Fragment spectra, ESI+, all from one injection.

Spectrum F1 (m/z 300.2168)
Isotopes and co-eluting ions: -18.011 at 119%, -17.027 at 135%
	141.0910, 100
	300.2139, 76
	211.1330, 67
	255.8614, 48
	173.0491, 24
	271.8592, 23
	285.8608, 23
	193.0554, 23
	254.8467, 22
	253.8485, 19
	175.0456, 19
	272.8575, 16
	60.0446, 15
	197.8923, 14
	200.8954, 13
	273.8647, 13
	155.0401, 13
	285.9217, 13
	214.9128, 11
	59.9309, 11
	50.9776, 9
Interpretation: Fragments with one fitting formula: 141.0910 C8H13O2+, 60.0446 C2H6NO+. No formula scored well. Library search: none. RT = 14.1 min Energy setting: 32.

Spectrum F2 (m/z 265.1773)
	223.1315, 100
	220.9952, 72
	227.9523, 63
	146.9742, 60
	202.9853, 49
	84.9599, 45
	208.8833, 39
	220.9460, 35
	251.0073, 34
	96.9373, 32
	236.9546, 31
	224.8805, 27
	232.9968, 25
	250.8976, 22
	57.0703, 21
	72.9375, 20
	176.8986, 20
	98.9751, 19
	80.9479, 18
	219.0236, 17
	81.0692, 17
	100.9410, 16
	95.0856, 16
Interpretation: Neutral losses: C3H6 to 223.1315. Fragments with one fitting formula: 95.0856 C7H11+, 57.0703 C4H9+. No formula scored well. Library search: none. The spectrum may be mixed. RT = 14.1 min Energy setting: 32.

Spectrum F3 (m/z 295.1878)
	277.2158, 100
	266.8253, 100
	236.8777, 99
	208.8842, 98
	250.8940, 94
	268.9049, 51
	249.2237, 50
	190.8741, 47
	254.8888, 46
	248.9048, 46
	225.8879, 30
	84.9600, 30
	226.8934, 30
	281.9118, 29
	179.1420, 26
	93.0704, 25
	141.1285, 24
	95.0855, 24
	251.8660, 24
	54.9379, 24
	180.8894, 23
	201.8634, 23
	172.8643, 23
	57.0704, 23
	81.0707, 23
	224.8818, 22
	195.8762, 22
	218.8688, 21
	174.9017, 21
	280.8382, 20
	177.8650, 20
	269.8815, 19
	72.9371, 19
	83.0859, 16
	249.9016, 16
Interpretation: Likely inorganic or metal-containing ion. Confidence 0.80. The spectrum may be mixed. RT = 14.1 min Energy setting: 32.

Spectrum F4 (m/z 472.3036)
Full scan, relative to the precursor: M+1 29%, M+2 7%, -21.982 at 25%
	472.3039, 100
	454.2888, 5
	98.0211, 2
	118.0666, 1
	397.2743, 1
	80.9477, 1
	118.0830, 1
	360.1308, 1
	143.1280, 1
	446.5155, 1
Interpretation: Composition C26H43NNaO5+; not identified further. A better scan would help confirm this. RT = 14.1 min Energy setting: 32.

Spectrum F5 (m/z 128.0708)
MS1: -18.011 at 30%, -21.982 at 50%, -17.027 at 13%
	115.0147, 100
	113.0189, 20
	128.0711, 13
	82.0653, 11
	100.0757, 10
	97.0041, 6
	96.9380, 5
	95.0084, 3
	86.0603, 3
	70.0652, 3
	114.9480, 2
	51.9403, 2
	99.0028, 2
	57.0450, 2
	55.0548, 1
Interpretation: Composition C6H10NO2+; not identified further. A better scan would help confirm this. Some main peaks are unassigned, so the spectrum may be mixed. RT = 14.1 min Energy setting: 32.

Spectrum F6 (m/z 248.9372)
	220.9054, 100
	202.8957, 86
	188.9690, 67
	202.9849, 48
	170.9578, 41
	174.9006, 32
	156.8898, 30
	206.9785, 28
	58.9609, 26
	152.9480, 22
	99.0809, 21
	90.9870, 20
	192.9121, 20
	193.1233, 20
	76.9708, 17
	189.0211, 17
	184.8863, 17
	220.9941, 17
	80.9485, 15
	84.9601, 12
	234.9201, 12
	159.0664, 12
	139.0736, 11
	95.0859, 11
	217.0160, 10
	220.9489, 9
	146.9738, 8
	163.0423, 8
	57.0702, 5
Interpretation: Likely inorganic or metal-containing ion. Confidence 0.80. The spectrum may be mixed. RT = 14.1 min Energy setting: 32.

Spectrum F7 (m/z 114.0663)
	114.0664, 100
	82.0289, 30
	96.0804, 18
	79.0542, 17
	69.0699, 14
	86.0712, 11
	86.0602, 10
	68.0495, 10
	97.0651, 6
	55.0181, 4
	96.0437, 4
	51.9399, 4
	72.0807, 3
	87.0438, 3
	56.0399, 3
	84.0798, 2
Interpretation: Composition C4H8N3O+; not identified further. The spectrum may be mixed. RT = 14.1 min Energy setting: 32.

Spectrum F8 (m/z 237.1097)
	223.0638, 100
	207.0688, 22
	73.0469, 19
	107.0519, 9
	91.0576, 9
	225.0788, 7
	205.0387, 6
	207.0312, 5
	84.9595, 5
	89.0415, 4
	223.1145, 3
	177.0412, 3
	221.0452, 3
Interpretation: Likely siloxane background ion. Confidence 0.95. The spectrum may be mixed. RT = 14.1 min Energy setting: 32.

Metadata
Mass spectrometer: Thermo Q Exactive HF-X Orbitrap
Study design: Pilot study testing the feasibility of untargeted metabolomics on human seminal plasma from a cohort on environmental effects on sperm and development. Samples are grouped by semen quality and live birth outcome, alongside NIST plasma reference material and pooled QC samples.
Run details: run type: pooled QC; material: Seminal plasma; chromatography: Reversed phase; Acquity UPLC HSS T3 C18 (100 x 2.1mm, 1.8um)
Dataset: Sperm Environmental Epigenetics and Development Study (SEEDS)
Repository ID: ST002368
